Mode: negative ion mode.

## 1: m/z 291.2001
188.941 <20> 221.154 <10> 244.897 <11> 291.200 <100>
Tentative composition C15H31O3S-. Another ion of the same compound would help confirm this. Observed at 6.8 min.

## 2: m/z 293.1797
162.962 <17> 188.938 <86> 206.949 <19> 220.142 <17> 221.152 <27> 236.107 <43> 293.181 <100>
The ion is C14H29O4S-. This scan alone may not settle the call. Much of the strong signal is not assigned to this ion. Observed at 7.2 min.

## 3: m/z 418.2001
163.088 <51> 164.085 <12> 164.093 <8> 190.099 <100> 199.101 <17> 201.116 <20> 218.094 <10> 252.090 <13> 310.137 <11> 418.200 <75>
Likely formula C22H25N7O2 ([M-H]-, ion C22H24N7O2-). Observed at 5.5 min.
Peak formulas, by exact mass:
- 163.088 C9H11N2O-
- 164.085 C10H12O2-•
- 190.099 C10H12N3O-
- 199.101 C13H13NO-•
- 201.116 C13H15NO-•
- 218.094 C11H12N3O2-
- 252.090 C13H10N5O- (loss of C9H14N2O)
- 418.200 precursor

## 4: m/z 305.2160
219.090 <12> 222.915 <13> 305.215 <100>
Tentative composition C16H33O3S-. Another ion of the same compound would help confirm this. Observed at 7.0 min.

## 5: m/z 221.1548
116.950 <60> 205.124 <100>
Likely formula C14H22O2 ([M-H]-, ion C14H21O2-). This scan alone may not settle the call. Observed at 5.4 min.
Peak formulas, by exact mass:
- 205.124 C13H17O2- (loss of CH4)
Ranked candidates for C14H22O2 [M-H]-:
- 2,5-Di-tert-butylhydroquinone, CC(C)(C)c1cc(O)c(C(C)(C)C)cc1O 28%
- 2,6-Di-tert-butylhydroquinone, CC(C)(C)c1cc(O)cc(C(C)(C)C)c1O 8%
- other 64%

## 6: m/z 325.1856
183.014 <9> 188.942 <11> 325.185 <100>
Tentative composition C18H29O3S-. This scan alone may not settle the call. Observed at 7.2 min.

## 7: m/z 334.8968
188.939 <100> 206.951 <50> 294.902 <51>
Likely inorganic or metal-containing ion. Observed at 0.5 min.

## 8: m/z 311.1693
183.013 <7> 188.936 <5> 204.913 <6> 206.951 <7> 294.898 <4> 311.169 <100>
Likely formula C17H28O3S ([M-H]-, ion C17H27O3S-). Observed at 6.9 min.

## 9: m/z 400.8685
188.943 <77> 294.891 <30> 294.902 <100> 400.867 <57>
Likely inorganic or metal-containing ion. This scan alone may not settle the call. Observed at 0.5 min.

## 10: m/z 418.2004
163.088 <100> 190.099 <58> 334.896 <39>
Tentative composition C22H24N7O2-. This scan alone may not settle the call. Observed at 5.2 min.
Peak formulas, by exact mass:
- 163.088 C9H11N2O-
- 190.099 C10H12N3O-
Ranked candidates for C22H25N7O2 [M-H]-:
- Cc1n[nH]c(C)c1Cc1c(C(=O)N2CCC(c3ccnc4ccnn34)CC2)noc1C 10%
- other 90%

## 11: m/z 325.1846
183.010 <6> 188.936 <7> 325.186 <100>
Tentative composition C18H29O3S-. This scan alone may not settle the call. Observed at 7.1 min.

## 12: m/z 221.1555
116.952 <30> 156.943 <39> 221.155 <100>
The ion is C14H21O2-. This scan alone may not settle the call. Observed at 5.5 min.

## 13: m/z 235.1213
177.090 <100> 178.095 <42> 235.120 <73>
Tentative composition C11H15N4O2-. This scan alone may not settle the call. Observed at 6.2 min.
Peak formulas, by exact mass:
- 177.090 C9H11N3O-•
- 235.120 precursor

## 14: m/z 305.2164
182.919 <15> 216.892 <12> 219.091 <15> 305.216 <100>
Tentative composition C16H33O3S-. May be an in-source fragment. Observed at 7.0 min.

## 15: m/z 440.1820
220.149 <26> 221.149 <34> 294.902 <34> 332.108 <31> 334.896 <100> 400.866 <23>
Tentative composition C22H23N7NaO2-. Another ion of the same compound would help confirm this. Much of the strong signal is not assigned to this ion. Observed at 5.5 min.

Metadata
Acquired on: Bruker timsTOF
Run type: blank
Data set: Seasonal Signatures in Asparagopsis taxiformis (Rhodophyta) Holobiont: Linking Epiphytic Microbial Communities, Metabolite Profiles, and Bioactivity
